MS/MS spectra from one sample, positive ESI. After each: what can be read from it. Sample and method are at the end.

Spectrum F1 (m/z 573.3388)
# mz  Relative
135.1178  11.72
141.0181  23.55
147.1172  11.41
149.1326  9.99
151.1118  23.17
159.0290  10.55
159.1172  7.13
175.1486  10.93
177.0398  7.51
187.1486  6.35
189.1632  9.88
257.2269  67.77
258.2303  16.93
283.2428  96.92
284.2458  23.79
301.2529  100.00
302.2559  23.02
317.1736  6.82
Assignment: Candidate ion formulas, none certain: C28H49N2O10+ 0.53. Assuming C28H49N2O10+: assigned ions: 301.2529 C21H33O+, 283.2428 C21H31+, 257.2269 C19H29+, 189.1632 C14H21+, 187.1486 C14H19+, 177.0398 C6H9O6+, 175.1486 C13H19+, 159.1172 C12H15+, 159.0290 C6H7O5+, 151.1118 C10H15O+, 149.1326 C11H17+, 147.1172 C11H15+, 141.0181 C6H5O4+, 135.1178 C10H15+. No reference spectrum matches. Retention time: 4.8 min.

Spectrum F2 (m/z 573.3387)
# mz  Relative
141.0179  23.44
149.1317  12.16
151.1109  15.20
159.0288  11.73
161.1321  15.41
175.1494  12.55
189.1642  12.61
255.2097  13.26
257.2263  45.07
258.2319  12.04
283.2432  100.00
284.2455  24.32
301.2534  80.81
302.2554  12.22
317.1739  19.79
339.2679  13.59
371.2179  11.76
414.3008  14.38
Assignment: Small ions: 161.1321 C12H17+. No confident formula. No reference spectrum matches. Retention time: 4.8 min.

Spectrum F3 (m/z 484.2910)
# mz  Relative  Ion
133.1016  3.34
135.1168  4.21  C10H15+
141.0183  15.20  C6H5O4+
145.1012  9.15  C11H13+
147.1175  7.27  C11H15+
159.0287  2.67
159.1171  5.83  C12H15+
161.1321  3.46
173.1329  8.48  C13H17+
199.1484  7.48  C15H19+
213.1645  3.09
215.1800  14.98  C16H23+
216.1833  2.94
255.2112  100.00  C19H27+
256.2146  21.26
273.2219  42.11  C19H29O+
274.2250  9.48
291.2326  4.18  C19H31O2+ (loss of C6H11NO6)
Assignment: [M+NH4]+ of C25H38O8; probably Androsterone glucuronide, CC12CCC3C(CCC4CC(OC5OC(C(=O)O)C(O)C(O)C5O)CCC43C)C1CCC2=O or a near isomer. Estimated probability 0.75. Retention time: 4.8 min.
Ranked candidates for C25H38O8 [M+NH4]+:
Androsterone glucuronide, CC12CCC3C(CCC4CC(OC5OC(C(=O)O)C(O)C(O)C5O)CCC43C)C1CCC2=O 0.75
5alpha-dihydrotestosterone 17-O-(beta-glucuronate), CC12CCC(=O)CC1CCC1C2CCC2(C)C(OC3OC(C(=O)O)C(O)C(O)C3O)CCC12 0.05
not listed 0.20

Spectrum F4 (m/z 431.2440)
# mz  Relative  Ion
95.0863  6.32  C7H11+
105.0701  9.12  C8H9+
121.1031  7.64
133.1014  13.81  C10H13+
135.1167  8.75  C10H15+
145.1016  60.06  C11H13+
146.1052  5.63
147.1171  30.35  C11H15+
159.1169  31.96  C12H15+
161.1323  50.68  C12H17+
162.1366  6.15
173.1335  17.37  C13H17+
175.1464  7.35
199.1488  7.23  C15H19+
255.2108  100.00  C19H27+ (loss of C6H8O6)
256.2141  25.85
273.2208  8.94  C19H29O+ (loss of C6H6O5)
431.2427  8.20  precursor
Assignment: [M+H-2H2O]+ of C25H38O8; probably Androsterone glucuronide, CC12CCC3C(CCC4CC(OC5OC(C(=O)O)C(O)C(O)C5O)CCC43C)C1CCC2=O or a near isomer. Likely class: Steroids and steroid derivatives. Estimated probability 0.82. Retention time: 4.9 min.
Ranked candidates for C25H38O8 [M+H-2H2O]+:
Androsterone glucuronide, CC12CCC3C(CCC4CC(OC5OC(C(=O)O)C(O)C(O)C5O)CCC43C)C1CCC2=O 0.82
5alpha-dihydrotestosterone 17-O-(beta-glucuronate), CC12CCC(=O)CC1CCC1C2CCC2(C)C(OC3OC(C(=O)O)C(O)C(O)C3O)CCC12 0.06
not listed 0.12

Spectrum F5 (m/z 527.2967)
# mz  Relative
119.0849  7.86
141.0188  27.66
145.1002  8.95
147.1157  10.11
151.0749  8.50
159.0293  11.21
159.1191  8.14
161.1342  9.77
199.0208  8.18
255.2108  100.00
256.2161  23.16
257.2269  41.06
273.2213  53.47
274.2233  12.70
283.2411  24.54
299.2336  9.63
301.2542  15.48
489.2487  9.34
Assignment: Small ions: 141.0188 C6H5O4+. No confident formula. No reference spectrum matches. Retention time: 4.9 min.

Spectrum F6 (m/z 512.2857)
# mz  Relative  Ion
121.1014  17.09  C9H13+
133.1016  5.31  C10H13+
135.1168  5.67  C10H15+
141.0183  5.53  C6H5O4+
147.1169  5.87  C11H15+
149.1326  6.95  C11H17+
159.0293  5.06  C6H7O5+
159.1169  4.75  C12H15+
255.2111  38.92  C19H27+
256.2151  8.37
273.2219  35.50  C19H29O+
274.2249  7.34
283.2054  6.34  C20H27O+
285.2582  21.96  C21H33+
301.2168  32.37  C20H29O2+
302.2191  6.80
319.2272  100.00  C20H31O3+ (loss of C6H11NO6)
320.2301  22.91
Assignment: Ion C26H42NO9+, likely [M+NH4]+ of C26H38O9; structure open. Estimated probability 0.89. Retention time: 5.1 min.

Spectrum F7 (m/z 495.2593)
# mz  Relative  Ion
109.1014  4.42  C8H13+
121.1010  4.16  C9H13+
139.1118  3.59
149.1330  2.73
165.1278  6.86  C11H17O+
191.1432  3.94
193.1214  2.53
255.2111  18.24  C19H27+
256.2152  3.73
273.2220  38.65  C19H29O+
274.2248  8.36
283.2056  7.92  C20H27O+
285.2576  2.97
301.2173  25.00  C20H29O2+ (loss of C6H10O7)
302.2195  5.29
319.2276  100.00  C20H31O3+ (loss of C6H8O6)
320.2307  22.68
321.2334  2.52
Assignment: Ion formula probably C26H39O9+. Estimated probability 0.62. Retention time: 5.1 min.
Ranked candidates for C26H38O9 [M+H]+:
CC12CCC3C(CCC4C(C)(C(=O)OC5OC(C(=O)O)C(O)C(O)C5O)CCCC34C)(CC1=O)C2 (in silico) 0.11
not listed 0.89

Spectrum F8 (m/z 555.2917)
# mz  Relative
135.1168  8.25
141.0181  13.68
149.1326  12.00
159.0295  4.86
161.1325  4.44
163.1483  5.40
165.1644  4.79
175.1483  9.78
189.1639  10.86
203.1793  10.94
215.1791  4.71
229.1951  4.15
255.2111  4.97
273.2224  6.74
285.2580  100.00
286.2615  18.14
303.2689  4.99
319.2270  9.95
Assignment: Small ions: 163.1483 C12H19+, 149.1326 C11H17+, 135.1168 C10H15+. Candidate ion formulas, none certain: C27H43N2O10+ 0.42. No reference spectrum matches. Retention time: 5.1 min.

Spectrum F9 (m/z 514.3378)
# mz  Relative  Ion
95.0861  6.37  C7H11+
109.1017  6.26  C8H13+
121.1011  8.51  C9H13+
123.1170  5.84  C9H15+
135.1165  11.52  C10H15+
141.0184  18.91  C6H5O4+
149.1326  18.93  C11H17+
159.0290  6.71  C6H7O5+
161.1323  9.83  C12H17+
163.1483  11.02  C12H19+
175.1482  19.96  C13H19+
189.1642  16.50  C14H21+
203.1794  16.27  C15H23+
215.1803  5.69  C16H23+
259.2418  5.11  C19H31+
285.2580  100.00  C21H33+
286.2615  24.89
303.2695  5.26  C21H35O+
Assignment: Tentatively Pregnanediol glucuronide, CC(O)C1CCC2C3CCC4CC(OC5OC(C(=O)O)C(O)C(O)C5O)CCC4(C)C3CCC12C or a related isomer (C27H44O8, [M+NH4]+). Likely class: Steroids and steroid derivatives. Estimated probability 0.57. Retention time: 5.1 min.
Ranked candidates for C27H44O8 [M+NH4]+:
Pregnanediol glucuronide, CC(O)C1CCC2C3CCC4CC(OC5OC(C(=O)O)C(O)C(O)C5O)CCC4(C)C3CCC12C 0.57
CC(O)C1CCC2C3CCC4CC(OC5C(O)OC(C(=O)O)C(O)C5O)CCC4(C)C3CCC12C 0.04
CC1CC2CC(OC3OC(C(=O)O)C(O)C(O)C3O)CCC2(C)C2CCC3(C)C(CCC3(C)O)C12 0.03
CC(OC1OC(C(=O)O)C(O)C(O)C1O)C1CCC2C3CCC4CC(O)CCC4(C)C3CCC12C (in silico) 0.03
not listed 0.33

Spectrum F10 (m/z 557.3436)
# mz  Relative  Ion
109.1018  6.07  C8H13+
121.1008  6.60  C9H13+
135.1169  14.04  C10H15+
141.0182  41.06  C6H5O4+
149.1327  16.21  C11H17+
159.0289  11.89  C6H7O5+
161.1335  5.90  C12H17+
163.1473  8.64
175.1483  13.10  C13H19+
177.0389  6.27  C6H9O6+
177.1642  5.89  C13H21+
189.1634  15.47  C14H21+
199.0219  8.70
203.1801  14.78  C15H23+
285.2581  100.00  C21H33+
286.2603  23.88
303.2684  4.78  C21H35O+
519.2948  11.36
Assignment: Ion C28H49N2O9+, likely [M+NH4]+ of C28H45NO9; structure open. Likely class: Steroids and steroid derivatives. Estimated probability 0.75. Retention time: 5.1 min.
Ranked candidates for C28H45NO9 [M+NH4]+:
CC(OC1OC(C(=O)O)C(O)C(O)C1O)C1CCC2C3CCC4CC(OC(N)=O)CCC4(C)C3CCC12C (in silico) 0.07
CC(OC(N)=O)C1CCC2C3CCC4CC(OC5OC(C(=O)O)C(O)C(O)C5O)CCC4(C)C3CCC12C (in silico) 0.03
not listed 0.90

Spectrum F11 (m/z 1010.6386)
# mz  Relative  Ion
141.0196  11.07
159.0294  12.11  C6H7O5+
177.0394  16.74  C6H9O6+
199.0217  21.89
285.2584  100.00  C21H33+
286.2635  21.50
301.2161  10.43  C20H29O2+
303.2668  28.44
319.2277  43.51  C20H31O3+
320.2297  9.14
341.2083  6.74
416.3134  20.75
417.3219  9.61  C23H45O6+
512.2864  16.63  C26H42NO9+
514.3330  7.13  C34H44NO3+
517.2394  27.22  C35H33O4+
518.2468  8.51
519.2916  64.65  C36H39O3+
Assignment: Ion C54H92NO16+, likely [2M+NH4]+ of C27H44O8; structure open. Another ion of the same compound would help confirm this. Estimated probability 0.80. Retention time: 5.2 min.

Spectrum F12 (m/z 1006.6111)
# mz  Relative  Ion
141.0182  11.05  C6H5O4+
159.0289  5.27  C6H7O5+
177.0385  6.32
199.0210  7.08
257.2283  4.22
283.2422  21.42  C21H31+
284.2470  7.84
285.2573  12.27  C21H33+
301.2530  100.00  C21H33O+
302.2576  26.07
303.2660  3.53
319.2636  27.34  C21H35O2+
320.2701  4.47
341.2445  5.83
477.2848  6.18  C27H41O7+
512.3227  5.90  C27H46NO8+
517.2792  56.98  C29H41O8+
518.2830  9.40
Assignment: Ion formula probably C54H88NO16+. Another ion of the same compound would help confirm this. Estimated probability 0.72. Retention time: 5.3 min.

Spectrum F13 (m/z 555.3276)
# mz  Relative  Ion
135.1163  2.63
149.1330  3.15
161.1325  2.90
163.1496  2.23
165.1273  2.36
173.1342  3.62
175.1499  2.46
179.1450  2.72
201.1628  5.02
219.1772  2.44
255.2117  2.45
257.2267  8.58  C19H29+
258.2297  2.28
283.2423  79.15  C21H31+
284.2455  21.07
301.2532  100.00  C21H33O+
302.2564  16.96
303.2608  5.18
Assignment: Ion C28H47N2O9+, likely [M+NH4]+ of C28H43NO9; structure open. Estimated probability 0.72. Retention time: 5.6 min.
Ranked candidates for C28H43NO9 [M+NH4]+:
CC(=O)C1CCC2C3CCC4CC(OC(=O)NC5OC(C(=O)O)C(O)C(O)C5O)CCC4(C)C3CCC12C (in silico) 0.13
not listed 0.87

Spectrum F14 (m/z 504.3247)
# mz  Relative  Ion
263.0446  9.04
319.1091  36.21  C17H20O4P+ (loss of C12H27N)
320.1051  5.83  C16H19NO4P+ (loss of C13H28)
375.1725  100.00  C21H28O4P+ (loss of C8H19N)
376.1755  15.59
377.1793  4.30
431.2376  27.54
432.2433  12.24
487.2951  8.18
Assignment: Tentatively CC(C)(C)c1cc2c(c(C(C)(C)C)c1)OP(=O)(O)Oc1c(cc(C(C)(C)C)cc1C(C)(C)C)C2 (C29H43O4P, [M+NH4]+). Estimated probability 0.62. Retention time: 7.8 min.
Ranked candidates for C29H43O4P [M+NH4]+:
CC(C)(C)c1cc2c(c(C(C)(C)C)c1)OP(=O)(O)Oc1c(cc(C(C)(C)C)cc1C(C)(C)C)C2 0.62
not listed 0.38

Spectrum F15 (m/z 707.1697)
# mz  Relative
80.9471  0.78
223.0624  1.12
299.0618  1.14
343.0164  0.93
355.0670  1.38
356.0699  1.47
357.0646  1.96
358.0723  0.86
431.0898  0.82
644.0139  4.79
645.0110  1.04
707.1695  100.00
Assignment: Reads as siloxane background ion. A better scan would help confirm this. Estimated probability 0.93. Retention time: 9.6 min.

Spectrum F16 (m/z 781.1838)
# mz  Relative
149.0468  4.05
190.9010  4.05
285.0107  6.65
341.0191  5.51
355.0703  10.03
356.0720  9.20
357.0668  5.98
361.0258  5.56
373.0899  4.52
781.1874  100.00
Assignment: Reads as siloxane background ion. A better scan would help confirm this. Estimated probability 0.93. Retention time: 10.1 min.

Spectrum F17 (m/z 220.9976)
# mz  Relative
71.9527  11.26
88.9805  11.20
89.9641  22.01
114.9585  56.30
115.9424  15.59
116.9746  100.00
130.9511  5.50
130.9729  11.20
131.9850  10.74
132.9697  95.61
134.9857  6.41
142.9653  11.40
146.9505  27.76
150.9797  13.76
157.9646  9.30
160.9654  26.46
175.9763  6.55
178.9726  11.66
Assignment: Reads as inorganic or metal-containing ion. Estimated probability 0.80. Retention time: 12.3 min.

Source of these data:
Organism: Homo sapiens
MS platform: maXis
Material: urine
Clinical group: pregnant
Method: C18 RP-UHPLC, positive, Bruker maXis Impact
Treatment: after probiotic supplement
Data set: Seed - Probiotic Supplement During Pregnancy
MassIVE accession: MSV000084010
